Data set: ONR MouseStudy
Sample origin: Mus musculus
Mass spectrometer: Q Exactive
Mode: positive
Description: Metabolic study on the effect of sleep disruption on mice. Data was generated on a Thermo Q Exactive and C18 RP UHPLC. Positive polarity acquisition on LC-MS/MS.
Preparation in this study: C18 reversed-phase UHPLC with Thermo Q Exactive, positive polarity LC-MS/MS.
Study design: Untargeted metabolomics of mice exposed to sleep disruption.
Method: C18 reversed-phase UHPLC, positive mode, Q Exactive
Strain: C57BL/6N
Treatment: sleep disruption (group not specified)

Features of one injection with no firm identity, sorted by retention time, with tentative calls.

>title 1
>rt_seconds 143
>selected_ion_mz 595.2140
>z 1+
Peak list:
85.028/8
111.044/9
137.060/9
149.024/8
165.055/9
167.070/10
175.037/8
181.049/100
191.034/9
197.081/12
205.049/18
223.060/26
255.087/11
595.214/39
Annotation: Low-mass fragments fit 85.028 C4H5O2+. Formula candidates: C30H36NaO11+ (100% of fragment height).

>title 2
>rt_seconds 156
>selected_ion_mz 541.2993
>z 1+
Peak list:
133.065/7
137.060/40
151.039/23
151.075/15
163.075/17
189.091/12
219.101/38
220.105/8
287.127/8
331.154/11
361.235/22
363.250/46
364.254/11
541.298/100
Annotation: Precursor loses C6H12O6 to 361.235.

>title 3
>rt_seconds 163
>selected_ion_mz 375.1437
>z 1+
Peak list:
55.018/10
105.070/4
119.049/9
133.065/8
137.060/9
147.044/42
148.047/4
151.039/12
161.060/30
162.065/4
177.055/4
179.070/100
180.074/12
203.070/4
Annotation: C20H23O7+; most likely C20H22O7 as [M+H]+. No structure assigned.
Peak assignments: 203.070 = C12H11O3+; 179.070 = C10H11O3+; 161.060 = C10H9O2+; 151.039 = C8H7O3+; 147.044 = C9H7O2+; 133.065 = C9H9O+; 119.049 = C8H7O+; 105.070 = C8H9+; 55.018 = C3H3O+

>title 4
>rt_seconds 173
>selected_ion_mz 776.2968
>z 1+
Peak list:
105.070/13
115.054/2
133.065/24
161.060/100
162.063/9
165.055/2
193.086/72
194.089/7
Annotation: Tentative composition C34H50NO19+.
Peak assignments: 193.086 = C11H13O3+; 161.060 = C10H9O2+; 133.065 = C9H9O+; 105.070 = C8H9+

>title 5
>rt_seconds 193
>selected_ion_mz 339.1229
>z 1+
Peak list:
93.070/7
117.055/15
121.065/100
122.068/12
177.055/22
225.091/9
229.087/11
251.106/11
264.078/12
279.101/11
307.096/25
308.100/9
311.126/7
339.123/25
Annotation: Tentative composition C20H19O5+.
Peak assignments: 339.123 = C20H19O5+ precursor; 311.126 = C19H19O4+ (CO lost); 307.096 = C19H15O4+ (CH4O lost); 279.101 = C18H15O3+ (C2H4O2 lost); 264.078 = C17H12O3+•; 251.106 = C17H15O2+ (C3H4O3 lost); 229.087 = C14H13O3+; 225.091 = C15H13O2+; 177.055 = C10H9O3+; 117.055 = C5H9O3+; 93.070 = C7H9+

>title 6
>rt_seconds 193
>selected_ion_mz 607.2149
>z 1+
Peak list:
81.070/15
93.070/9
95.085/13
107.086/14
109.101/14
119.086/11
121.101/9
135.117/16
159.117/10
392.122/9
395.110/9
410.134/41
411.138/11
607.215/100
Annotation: Tentative composition C31H36NaO11+. This scan alone may not settle the call.
Peak assignments: 607.215 = C31H36NaO11+ precursor; 395.110 = C20H20NaO7+; 392.122 = C21H21NaO6+•; 159.117 = C12H15+; 135.117 = C10H15+; 121.101 = C9H13+; 119.086 = C9H11+; 109.101 = C8H13+; 107.086 = C8H11+; 95.085 = C7H11+; 93.070 = C7H9+; 81.070 = C6H9+

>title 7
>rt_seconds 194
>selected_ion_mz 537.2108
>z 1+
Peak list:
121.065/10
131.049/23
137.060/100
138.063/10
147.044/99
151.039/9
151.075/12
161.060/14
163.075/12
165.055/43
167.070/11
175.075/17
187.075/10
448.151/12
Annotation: Tentative composition C30H33O9+. This scan alone may not settle the call.
Peak assignments: 448.151 = C26H24O7+•; 187.075 = C12H11O2+; 175.075 = C11H11O2+; 167.070 = C9H11O3+; 165.055 = C9H9O3+; 163.075 = C10H11O2+; 161.060 = C10H9O2+; 151.075 = C9H11O2+; 151.039 = C8H7O3+; 147.044 = C9H7O2+; 131.049 = C9H7O+

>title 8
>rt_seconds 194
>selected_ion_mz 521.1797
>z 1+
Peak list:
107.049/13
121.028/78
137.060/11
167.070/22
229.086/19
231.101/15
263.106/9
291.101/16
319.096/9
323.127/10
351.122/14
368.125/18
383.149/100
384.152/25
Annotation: C29H29O9+; most likely C29H28O9 as [M+H]+. No structure assigned.
Peak assignments: 383.149 = C22H23O6+; 368.125 = C21H20O6+•; 351.122 = C21H19O5+; 323.127 = C20H19O4+; 319.096 = C20H15O4+; 291.101 = C19H15O3+; 263.106 = C18H15O2+; 231.101 = C14H15O3+; 229.086 = C14H13O3+; 167.070 = C9H11O3+; 121.028 = C7H5O2+; 107.049 = C7H7O+

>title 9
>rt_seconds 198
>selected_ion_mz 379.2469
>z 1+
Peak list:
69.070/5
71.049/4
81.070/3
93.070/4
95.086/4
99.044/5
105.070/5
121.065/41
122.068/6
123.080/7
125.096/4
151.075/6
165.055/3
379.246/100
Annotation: C22H35O5+; most likely C22H34O5 as [M+H]+. No structure assigned.
Peak assignments: 379.246 = C22H35O5+ precursor; 165.055 = C9H9O3+; 151.075 = C9H11O2+; 125.096 = C8H13O+; 123.080 = C8H11O+; 105.070 = C8H9+; 99.044 = C5H7O2+; 95.086 = C7H11+; 93.070 = C7H9+; 81.070 = C6H9+; 71.049 = C4H7O+; 69.070 = C5H9+

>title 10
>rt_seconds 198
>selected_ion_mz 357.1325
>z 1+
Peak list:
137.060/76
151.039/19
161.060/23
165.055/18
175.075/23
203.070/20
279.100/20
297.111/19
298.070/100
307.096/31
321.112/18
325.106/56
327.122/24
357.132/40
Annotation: C20H21O6+; most likely C20H20O6 as [M+H]+. No structure assigned.
Peak assignments: 357.132 = C20H21O6+ precursor; 327.122 = C19H19O5+ (CH2O lost); 325.106 = C19H17O5+ (CH4O lost); 321.112 = C20H17O4+ (2 H2O lost); 307.096 = C19H15O4+ (CH6O2 lost); 297.111 = C18H17O4+ (C2H4O2 lost); 279.100 = C18H15O3+ (C2H6O3 lost); 203.070 = C12H11O3+; 175.075 = C11H11O2+; 165.055 = C9H9O3+; 161.060 = C10H9O2+; 151.039 = C8H7O3+

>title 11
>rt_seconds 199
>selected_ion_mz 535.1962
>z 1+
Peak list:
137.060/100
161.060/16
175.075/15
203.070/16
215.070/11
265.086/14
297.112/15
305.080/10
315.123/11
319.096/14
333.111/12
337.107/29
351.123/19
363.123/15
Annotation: C30H31O9+; most likely C30H30O9 as [M+H]+. No structure assigned.
Peak assignments: 363.123 = C22H19O5+; 351.123 = C21H19O5+; 337.107 = C20H17O5+; 333.111 = C21H17O4+; 319.096 = C20H15O4+; 315.123 = C18H19O5+; 305.080 = C19H13O4+; 297.112 = C18H17O4+; 265.086 = C17H13O3+; 215.070 = C13H11O3+; 203.070 = C12H11O3+; 175.075 = C11H11O2+; 161.060 = C10H9O2+
Possible structures for C30H30O9 [M+H]+ (probability): COc1cc(C2Oc3c(OC)cc(C4Oc5c(OC)cc(C=CC=O)cc5C4CO)cc3C2CO)ccc1O: 0.43; something else: 0.57

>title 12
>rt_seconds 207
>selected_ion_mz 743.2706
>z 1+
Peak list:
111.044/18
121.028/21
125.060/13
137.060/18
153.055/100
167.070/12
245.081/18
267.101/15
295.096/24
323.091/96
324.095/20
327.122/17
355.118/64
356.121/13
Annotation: Tentative composition C41H43O13+. This ion alone may not settle the call.
Peak assignments: 355.118 = C20H19O6+; 327.122 = C19H19O5+; 323.091 = C19H15O5+; 295.096 = C18H15O4+; 267.101 = C17H15O3+; 245.081 = C14H13O4+; 167.070 = C9H11O3+; 153.055 = C8H9O3+; 125.060 = C7H9O2+; 121.028 = C7H5O2+; 111.044 = C6H7O2+

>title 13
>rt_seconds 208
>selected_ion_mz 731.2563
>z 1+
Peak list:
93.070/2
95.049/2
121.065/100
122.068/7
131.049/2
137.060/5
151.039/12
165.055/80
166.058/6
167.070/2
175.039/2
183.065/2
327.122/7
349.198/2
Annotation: Tentative composition C36H43O16+.
Peak assignments: 327.122 = C19H19O5+; 165.055 = C9H9O3+; 151.039 = C8H7O3+

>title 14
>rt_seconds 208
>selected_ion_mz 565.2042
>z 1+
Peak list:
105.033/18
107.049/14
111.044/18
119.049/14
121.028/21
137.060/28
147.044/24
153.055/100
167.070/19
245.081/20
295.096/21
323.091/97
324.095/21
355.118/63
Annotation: C31H33O10+; most likely C31H32O10 as [M+H]+. No structure assigned.
Peak assignments: 355.118 = C20H19O6+; 323.091 = C19H15O5+; 295.096 = C18H15O4+; 245.081 = C14H13O4+; 167.070 = C9H11O3+; 153.055 = C8H9O3+; 147.044 = C9H7O2+; 121.028 = C7H5O2+; 119.049 = C8H7O+; 111.044 = C6H7O2+; 107.049 = C7H7O+; 105.033 = C7H5O+

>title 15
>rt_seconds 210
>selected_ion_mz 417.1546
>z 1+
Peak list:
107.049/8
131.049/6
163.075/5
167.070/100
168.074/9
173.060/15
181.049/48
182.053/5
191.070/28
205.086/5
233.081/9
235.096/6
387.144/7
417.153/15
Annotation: [M+H-H2O]+ of C22H26O9; best candidate, uncertain: Ciwujiatone, COc1cc(C(=O)C2COC(c3cc(OC)c(O)c(OC)c3)C2CO)cc(OC)c1O.
Peak assignments: 417.153 = C22H25O8+ precursor; 387.144 = C21H23O7+ (CH2O lost); 235.096 = C13H15O4+; 233.081 = C13H13O4+; 205.086 = C12H13O3+; 191.070 = C11H11O3+; 181.049 = C9H9O4+; 173.060 = C11H9O2+; 167.070 = C9H11O3+; 163.075 = C10H11O2+; 131.049 = C9H7O+; 107.049 = C7H7O+
Possible structures for C22H26O9 [M+H-H2O]+ (probability): Ciwujiatone, COc1cc(C(=O)C2COC(c3cc(OC)c(O)c(OC)c3)C2CO)cc(OC)c1O: 0.57; COc1cc(C2OCC3C2COC3(O)c2cc(OC)c(O)c(OC)c2)cc(OC)c1O (in silico): 0.03; something else: 0.40
